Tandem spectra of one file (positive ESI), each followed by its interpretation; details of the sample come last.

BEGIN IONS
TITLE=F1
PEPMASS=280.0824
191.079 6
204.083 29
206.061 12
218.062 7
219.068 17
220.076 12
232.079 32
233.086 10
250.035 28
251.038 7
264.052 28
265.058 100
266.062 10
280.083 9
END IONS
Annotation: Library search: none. Tentative formulas, best first: C14H18NOS2+, score 0.76. The first would be C14H17NOS2 as [M+H]+. Assuming C14H18NOS2+: assigned ions: 250.035 C12H12NOS2+, 232.079 C13H14NOS+, 218.062 C12H12NOS+, 204.083 C12H14NS+. Neutral losses: CH4S to 232.079. Retention time: 6.5 min.

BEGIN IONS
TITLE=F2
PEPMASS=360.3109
86.059 6 C4H8NO+
107.086 6
135.113 7
149.132 7 C11H17+
252.272 8
254.281 10
264.268 81 C18H34N+
265.265 16
282.279 100 C18H36NO+
283.284 18
300.290 19 C18H38NO2+
306.276 8
324.288 12 C20H38NO2+
342.298 13 C20H40NO3+
END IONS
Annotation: A weak lead: Cer 20:0;O3, C20H41NO4, [M+H]+. Estimated probability 0.69. Retention time: 7.2 min.

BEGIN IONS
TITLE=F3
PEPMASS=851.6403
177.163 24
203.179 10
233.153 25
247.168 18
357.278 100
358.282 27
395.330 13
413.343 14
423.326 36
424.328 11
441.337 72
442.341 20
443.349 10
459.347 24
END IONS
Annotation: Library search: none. No confident formula. Retention time: 6.7 min.

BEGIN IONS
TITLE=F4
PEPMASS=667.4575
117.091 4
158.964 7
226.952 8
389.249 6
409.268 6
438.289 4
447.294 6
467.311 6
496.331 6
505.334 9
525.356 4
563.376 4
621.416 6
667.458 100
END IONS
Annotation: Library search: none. No confident formula. Neutral losses: C2H6O to 621.416. By mass alone: 117.091 C6H13O2+. Retention time: 11.8 min.

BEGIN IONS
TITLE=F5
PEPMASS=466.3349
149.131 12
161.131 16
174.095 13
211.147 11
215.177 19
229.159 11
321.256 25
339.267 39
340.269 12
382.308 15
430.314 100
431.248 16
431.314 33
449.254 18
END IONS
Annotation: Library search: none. No confident formula. Neutral losses: 2 H2O to 430.314. By mass alone: 149.131 C11H17+. Retention time: 6.8 min.

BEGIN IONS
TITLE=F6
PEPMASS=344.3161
82.063 4
252.265 12
254.284 4 C17H36N+
264.268 100 C18H34N+
265.270 23
266.282 21
284.294 13 C18H38NO+
285.297 6
326.306 8 C20H40NO2+
END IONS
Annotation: A weak lead: Cer 20:0;O2, C20H41NO3, [M+H]+. Estimated probability 0.68. Retention time: 7.7 min.

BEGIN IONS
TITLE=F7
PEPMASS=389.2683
95.085 17 C7H11+
133.100 21
135.116 29 C10H15+
145.101 23 C11H13+
147.116 27 C11H15+
157.101 28 C12H13+
159.116 42 C12H15+
175.111 30 C12H15O+
177.126 21
277.180 21 C17H25O3+
353.248 46
355.263 32
371.258 36 C24H35O3+
389.269 100 C24H37O4+ (precursor)
END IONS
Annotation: The ion is C24H37O4+. Class: Steroids and steroid derivatives. Estimated probability 0.99. Retention time: 5.8 min.

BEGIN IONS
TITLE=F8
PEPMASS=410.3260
107.085 15 C8H11+
109.102 10 C8H13+
135.116 16 C10H15+
147.117 12 C11H15+
149.132 11 C11H17+
159.116 9 C12H15+
161.133 10 C12H17+
163.147 10 C12H19+
215.181 13
221.153 13 C14H21O2+
247.164 10
339.268 11 C24H35O+
357.279 100 C24H37O2+
358.283 24
END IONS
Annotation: [M+NH4]+ of C24H40O4; a weak lead is ChenoDeoxyCholic acid, CC(CCC(=O)O)C1CCC2C3C(O)CC4CC(O)CCC4(C)C3CCC12C or something close to it. Class: Steroids and steroid derivatives. Estimated probability 0.58. Retention time: 6.7 min.
Chance of each structure for C24H40O4 [M+NH4]+: Deoxycholic acid, CC(CCC(=O)O)C1CCC2C3CCC4CC(O)CCC4(C)C3CC(O)C12C, p=28%; ChenoDeoxyCholic acid, CC(CCC(=O)O)C1CCC2C3C(O)CC4CC(O)CCC4(C)C3CCC12C, p=6%; Isodeoxycholic acid, CC(CCC(=O)O)C1CCC2C3C(O)CC4CCCCC4(C)C3CC(O)C12C, p=4%; Hyodeoxycholic acid, CC(CCC(=O)O)C1CCC2C3CC(O)C4CC(O)CCC4(C)C3CCC12C, p=3%; something else, p=59%

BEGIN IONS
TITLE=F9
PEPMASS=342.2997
82.064 3
93.069 1
95.084 1
96.080 2
107.085 2
135.116 1
252.267 12 C17H34N+
253.274 2
264.268 100 C18H34N+
265.271 13
282.283 3
306.284 1
END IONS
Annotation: Probably Cer 20:1;O2, C20H39NO3, as [M+H]+. Estimated probability 0.80. Retention time: 7.6 min.

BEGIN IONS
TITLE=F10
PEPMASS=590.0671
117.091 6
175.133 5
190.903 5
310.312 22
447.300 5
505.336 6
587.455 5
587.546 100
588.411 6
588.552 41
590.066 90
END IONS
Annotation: Likely inorganic or metal-containing ion. Estimated probability 0.80. Retention time: 10.7 min.

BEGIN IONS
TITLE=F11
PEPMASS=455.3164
147.116 51 C11H15+
149.095 58 C10H13O+
149.131 51
159.117 58 C12H15+
161.132 69 C12H17+
163.148 48 C12H19+
173.133 68 C13H17+
175.148 63 C13H19+
177.164 88 C13H21+
187.147 100 C14H19+
189.164 73
201.163 95 C15H21+
203.180 51 C15H23+
233.153 76 C15H21O2+
END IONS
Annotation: The ion is C29H43O4+. This scan alone may not settle the call. Estimated probability 0.93. Retention time: 7.3 min.

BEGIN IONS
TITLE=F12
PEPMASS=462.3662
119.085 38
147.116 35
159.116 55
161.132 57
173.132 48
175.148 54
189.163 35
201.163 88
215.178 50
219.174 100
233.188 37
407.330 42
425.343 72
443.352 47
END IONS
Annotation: Tentative composition C29H49O4+. The selected precursor is its M+1 isotope peak. Estimated probability 0.75. Retention time: 6.0 min.

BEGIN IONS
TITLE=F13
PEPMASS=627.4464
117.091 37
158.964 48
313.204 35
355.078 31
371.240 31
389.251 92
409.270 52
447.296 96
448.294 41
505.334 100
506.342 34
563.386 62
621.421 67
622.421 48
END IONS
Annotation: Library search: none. No confident formula. By mass alone: 117.091 C6H13O2+. Retention time: 11.1 min.

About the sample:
Organism: Rattus norvegicus
MS platform: impact
Preparation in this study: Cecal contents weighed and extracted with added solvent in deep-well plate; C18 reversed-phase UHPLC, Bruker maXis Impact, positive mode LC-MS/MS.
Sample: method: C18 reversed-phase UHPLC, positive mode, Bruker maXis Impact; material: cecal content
